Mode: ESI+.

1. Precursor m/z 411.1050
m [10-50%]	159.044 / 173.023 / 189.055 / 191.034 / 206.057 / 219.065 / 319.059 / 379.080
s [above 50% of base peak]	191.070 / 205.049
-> Mass differences fit CH4O to 379.080. No formula scored well. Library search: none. Elutes at 5.4 min.

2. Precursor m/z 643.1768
w [below 10%]	202.061 / 203.068 [C10H12NaO3+] / 391.117 / 419.111 [C22H20NaO7+]
m [10-50%]	199.036 [C10H8NaO3+] / 229.047 [C11H10NaO4+] / 435.105 [C22H20NaO8+] / 436.112 / 437.120 [C31H17O3+]
s [above 50% of base peak]	231.063 [C11H12NaO4+]
-> Ion C33H32NaO12+, likely [M+Na]+ of C33H32O12; structure open. Elutes at 5.4 min.

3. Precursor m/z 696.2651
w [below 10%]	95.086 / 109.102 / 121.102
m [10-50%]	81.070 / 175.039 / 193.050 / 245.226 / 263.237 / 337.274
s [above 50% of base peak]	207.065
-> Small ions: 121.102 C9H13+, 109.102 C8H13+, 95.086 C7H11+, 81.070 C6H9+. Tentative formulas, best first: C36H42NO13+ (96% of fragment height). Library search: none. Elutes at 5.4 min.

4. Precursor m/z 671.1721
m [10-50%]	227.031 [C11H8NaO4+] / 228.039 [C11H9NaO4+•] / 229.047 / 231.026 [C10H8NaO5+] / 260.065 / 433.088 / 435.103 / 671.168 [precursor]
s [above 50% of base peak]	259.058 [C12H12NaO5+] / 465.116 [C23H22NaO9+]
-> Tentative composition C34H32NaO13+. Elutes at 5.4 min.

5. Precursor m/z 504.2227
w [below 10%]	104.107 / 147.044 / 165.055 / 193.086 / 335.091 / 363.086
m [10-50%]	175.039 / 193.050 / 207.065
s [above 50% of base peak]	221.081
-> Tentative formulas, best first: C26H34NO9+ (89% of fragment height). Assuming C26H34NO9+: main product ions: 221.081 C12H13O4+, 207.065 C11H11O4+, 193.050 C10H9O4+, 175.039 C10H7O3+, 147.044 C9H7O2+. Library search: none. Elutes at 5.4 min.

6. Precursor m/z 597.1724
w [below 10%]	231.063 [C11H12NaO4+] / 392.087 [C20H17NaO7+•] / 553.187 [C31H30NaO8+ (loss of CO2)] / 579.163 [C32H28NaO9+ (loss of H2O)]
m [10-50%]	203.068 [C10H12NaO3+] / 388.091 / 389.101 [C21H18NaO6+] / 390.107 [C21H19NaO6+•] / 565.143
s [above 50% of base peak]	597.172 [precursor]
-> Tentative composition C32H30NaO10+. Another ion of the same compound would help confirm this. Elutes at 5.4 min.

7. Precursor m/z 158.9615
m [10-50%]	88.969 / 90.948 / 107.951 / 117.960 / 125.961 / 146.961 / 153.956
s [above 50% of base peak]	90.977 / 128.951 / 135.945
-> Reads as inorganic or metal-containing ion. Elutes at 5.5 min.

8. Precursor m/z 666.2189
w [below 10%]	147.044 [C9H7O2+] / 177.055 [C10H9O3+] / 206.058 / 209.081 [C11H13O4+] / 365.103 [C21H17O6+]
m [10-50%]	175.039 [C10H7O3+] / 191.070 [C11H11O3+] / 193.050 [C10H9O4+] / 205.050 [C11H9O4+]
s [above 50% of base peak]	207.065 [C11H11O4+]
-> Tentative composition C34H36NO13+. Another ion of the same compound would help confirm this. Elutes at 5.5 min.

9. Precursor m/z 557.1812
m [10-50%]	349.122 [C25H17O2+] / 497.159
s [above 50% of base peak]	377.119 [C26H17O3+] / 405.113 [C27H17O4+] / 433.107 / 437.140 [C28H21O5+] / 449.139 [C29H21O5+] / 465.133 [C29H21O6+ (loss of C3H8O3)] / 493.129 [C30H21O7+ (loss of C2H8O2)] / 525.156 [C31H25O8+ (loss of CH4O)]
-> Ion C32H29O9+, likely [M+H]+ of C32H28O9; structure open. Elutes at 5.5 min.

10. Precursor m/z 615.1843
w [below 10%]	202.060 / 247.057 / 248.066 / 409.129 / 435.105 [C22H20NaO8+] / 436.113 / 587.188 [C31H32NaO10+ (loss of CO)]
m [10-50%]	615.184 [precursor]
s [above 50% of base peak]	229.047 [C11H10NaO4+] / 230.055 [C11H11NaO4+•]
-> Tentative composition C32H32NaO11+. Elutes at 5.5 min.

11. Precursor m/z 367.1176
m [10-50%]	247.076 [C17H11O2+] / 275.070 [C18H11O3+ (loss of C3H8O3)] / 279.101 / 289.086 [C19H13O3+ (loss of C2H6O3)] / 293.081 [C18H13O4+ (loss of C3H6O2)] / 303.065 [C19H11O4+ (loss of C2H8O2)] / 307.096 [C19H15O4+ (loss of C2H4O2)] / 353.102 [C20H17O6+ (loss of CH2)]
s [above 50% of base peak]	335.091 [C20H15O5+ (loss of CH4O)] / 367.118 [precursor]
-> Ion C21H19O6+, likely [M+H]+ of C21H18O6; structure open. Elutes at 5.5 min.

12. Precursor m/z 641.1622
w [below 10%]	228.039 / 231.062 / 247.059 / 262.045 / 436.113 / 641.162 [precursor]
m [10-50%]	435.105 [C22H20NaO8+] / 437.121 [C22H22NaO8+]
s [above 50% of base peak]	229.047 [C11H10NaO4+] / 230.055 [C11H11NaO4+•]
-> Tentative composition C33H30NaO12+. Another ion of the same compound would help confirm this. Elutes at 5.6 min.

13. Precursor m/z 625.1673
w [below 10%]	247.059 [C11H12NaO5+] / 435.103 / 464.015 / 581.179 [C32H30NaO9+ (loss of CO2)]
m [10-50%]	229.048 [C11H10NaO4+] / 388.091 / 419.112 [C22H20NaO7+] / 607.154 / 625.169 [precursor]
s [above 50% of base peak]	401.099 [C22H18NaO6+]
-> Tentative composition C33H30NaO11+. Another ion of the same compound would help confirm this. Elutes at 5.6 min.

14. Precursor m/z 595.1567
w [below 10%]	157.016 / 329.080 [C19H14NaO4+] / 356.065 / 537.304
m [10-50%]	373.068 [C20H14NaO6+] / 389.100 [C21H18NaO6+] / 595.155 [precursor]
s [above 50% of base peak]	388.092 [C21H17NaO6+•]
-> Ion C32H28NaO10+, likely [M+Na]+ of C32H28O10; structure open. A better scan would help confirm this. Elutes at 5.6 min.

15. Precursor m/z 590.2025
m [10-50%]	189.055 [C11H9O3+] / 307.098 [C19H15O4+] / 335.090 / 513.152 / 523.141 [C31H23O8+ (loss of CH9NO2)] / 541.151 [C31H25O9+ (loss of CH7NO)] / 555.165 [C32H27O9+ (loss of H2O + NH3)]
s [above 50% of base peak]	277.085 / 305.080 [C19H13O4+] / 365.102 [C21H17O6+]
-> Tentative composition C32H32NO10+. Another ion of the same compound would help confirm this. Elutes at 5.6 min.

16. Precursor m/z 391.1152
w [below 10%]	87.895 / 144.086 / 167.034 [C8H7O4+] / 235.866
s [above 50% of base peak]	149.023 [C8H5O3+] / 391.115 [precursor]
-> Tentative composition C21H20NaO6+. Elutes at 5.7 min.

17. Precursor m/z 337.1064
w [below 10%]	179.086 [C14H11+] / 209.096 [C15H13O+] / 231.081 [C17H11O+]
m [10-50%]	181.101 [C14H13+] / 193.101 [C15H13+] / 249.091 [C17H13O2+ (loss of C3H4O3)] / 277.085 / 337.105 [precursor]
s [above 50% of base peak]	221.096 [C16H13O+] / 309.112 [C19H17O4+ (loss of CO)]
-> Tentative composition C20H17O5+. Elutes at 5.7 min.

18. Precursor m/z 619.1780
w [below 10%]	303.066 [C19H11O4+] / 307.097 [C19H15O4+] / 331.060 / 335.091 / 381.097 [C21H17O7+]
m [10-50%]	147.044 [C9H7O2+] / 175.039 [C10H7O3+] / 193.049 [C10H9O4+] / 363.087 [C21H15O6+]
s [above 50% of base peak]	207.065 [C11H11O4+]
-> Tentative composition C33H31O12+. Elutes at 5.7 min.

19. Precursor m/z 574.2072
m [10-50%]	377.117 / 405.112 / 409.143 [C27H21O4+] / 433.104 / 557.179
s [above 50% of base peak]	437.140 [C28H21O5+] / 465.133 [C29H21O6+] / 493.128 [C30H21O7+ (loss of C2H11NO2)] / 497.160 [C30H25O7+ (loss of C2H7NO2)] / 525.155 [C31H25O8+ (loss of CH7NO)]
-> Ion C32H32NO9+, likely [M+NH4]+ of C32H28O9; structure open. Elutes at 5.7 min.

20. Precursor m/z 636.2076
w [below 10%]	147.044 [C9H7O2+] / 165.054 / 303.066 / 335.091 / 363.085 / 381.096 / 395.114
m [10-50%]	175.039 [C10H7O3+] / 193.050 [C10H9O4+]
s [above 50% of base peak]	207.065 [C11H11O4+]
-> Ion C33H34NO12+, likely [M+NH4]+ of C33H30O12; structure open. Elutes at 5.8 min.

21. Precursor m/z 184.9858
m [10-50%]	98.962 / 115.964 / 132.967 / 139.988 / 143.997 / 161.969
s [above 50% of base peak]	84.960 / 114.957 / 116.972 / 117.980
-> Reads as inorganic or metal-containing ion. Elutes at 5.8 min.

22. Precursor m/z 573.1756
m [10-50%]	191.070 [C11H11O3+] / 333.076 [C20H13O5+] / 365.101 / 403.095 / 495.145 [C30H23O7+ (loss of C2H6O3)] / 523.139 [C31H23O8+ (loss of CH6O2)] / 527.169
s [above 50% of base peak]	435.123 [C28H19O5+] / 463.117 [C29H19O6+] / 467.149 [C29H23O6+]
-> Ion C32H29O10+, likely [M+H]+ of C32H28O10; structure open. Elutes at 5.9 min.

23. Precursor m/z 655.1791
w [below 10%]	201.053 [C10H10NaO3+] / 217.083 [C11H14NaO3+] / 377.138 / 402.664
m [10-50%]	216.076 [C11H13NaO3+•] / 245.079 [C12H14NaO4+]
s [above 50% of base peak]	213.052 [C11H10NaO3+] / 244.071 [C12H13NaO4+•] / 421.125 [C22H22NaO7+] / 449.120 [C23H22NaO8+]
-> Tentative composition C34H32NaO12+. Another ion of the same compound would help confirm this. Elutes at 5.9 min.

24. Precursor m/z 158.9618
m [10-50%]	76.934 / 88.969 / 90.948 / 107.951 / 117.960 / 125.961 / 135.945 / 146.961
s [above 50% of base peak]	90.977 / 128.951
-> Reads as inorganic or metal-containing ion. Elutes at 6.0 min.

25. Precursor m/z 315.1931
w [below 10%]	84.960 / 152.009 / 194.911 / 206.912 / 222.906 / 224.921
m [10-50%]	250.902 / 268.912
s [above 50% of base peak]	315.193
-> Composition C18H28NaO3+; not identified further. Another ion of the same compound would help confirm this. Elutes at 6.0 min.

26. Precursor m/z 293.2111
m [10-50%]	81.070 [C6H9+] / 93.070 [C7H9+] / 105.070 [C8H9+] / 119.086 [C9H11+] / 125.096 [C8H13O+] / 133.101 [C10H13+]
s [above 50% of base peak]	79.055 [C6H7+] / 107.086 [C8H11+] / 149.096 [C10H13O+] / 275.200 [C18H27O2+ (loss of H2O)]
-> Tentatively the lipid FA 18:4;O (C18H28O3, [M+H]+). Elutes at 6.1 min.

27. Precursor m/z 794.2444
m [10-50%]	205.050 [C11H9O4+] / 245.060 [C17H9O2+] / 277.086 [C18H13O3+] / 307.096 [C19H15O4+] / 333.076 [C20H13O5+] / 335.091 / 367.118 [C21H19O6+] / 539.134 [C31H23O9+]
s [above 50% of base peak]	206.057 [C11H10O4+•] / 305.081 [C19H13O4+]
-> Tentative composition C43H40NO14+. Elutes at 6.1 min.

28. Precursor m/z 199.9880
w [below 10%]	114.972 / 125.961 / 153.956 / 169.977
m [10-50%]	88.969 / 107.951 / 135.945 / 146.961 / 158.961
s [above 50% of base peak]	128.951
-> Reads as inorganic or metal-containing ion. Elutes at 6.2 min.

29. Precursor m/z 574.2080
m [10-50%]	239.107 [C16H15O2+] / 349.123 [C25H17O2+] / 377.118 [C26H17O3+] / 433.106 / 437.140 [C28H21O5+] / 465.133 [C29H21O6+] / 497.158
s [above 50% of base peak]	405.112 / 493.128 [C30H21O7+ (loss of C2H11NO2)] / 525.154 [C31H25O8+ (loss of CH7NO)]
-> Ion C32H32NO9+, likely [M+NH4]+ of C32H28O9; structure open. Elutes at 6.2 min.

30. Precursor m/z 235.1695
w [below 10%]	92.082 / 114.152 / 123.044 [C7H7O2+] / 170.957 / 219.139 [C14H19O2+ (loss of CH4)]
m [10-50%]	152.947 / 179.107 [C11H15O2+ (loss of C4H8)]
s [above 50% of base peak]	235.169 [precursor]
-> Tentatively 3,5-Ditert-butyl-4-hydroxybenzaldehyde, CC(C)(C)c1cc(C=O)cc(C(C)(C)C)c1O (C15H22O2, [M+H]+). Elutes at 6.3 min.
Candidates for C15H22O2 [M+H]+, with the chance of each: 3,5-Ditert-butyl-4-hydroxybenzaldehyde, CC(C)(C)c1cc(C=O)cc(C(C)(C)C)c1O, p=63%; 3,5-Di-tert-butylsalicylaldehyde, CC(C)(C)c1cc(C=O)c(O)c(C(C)(C)C)c1, p=16%; none of these, p=21%

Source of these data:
Sample origin: Stachytarpheta cayennensis
Instrument: Q Exactive
Sample metadata: extract: methanol-water (4:1); latitude and longitude as deposited: 21.63 N, 158.05 W; method: C18 reverse phase, positive mode, Q Exactive; material: plant
Project: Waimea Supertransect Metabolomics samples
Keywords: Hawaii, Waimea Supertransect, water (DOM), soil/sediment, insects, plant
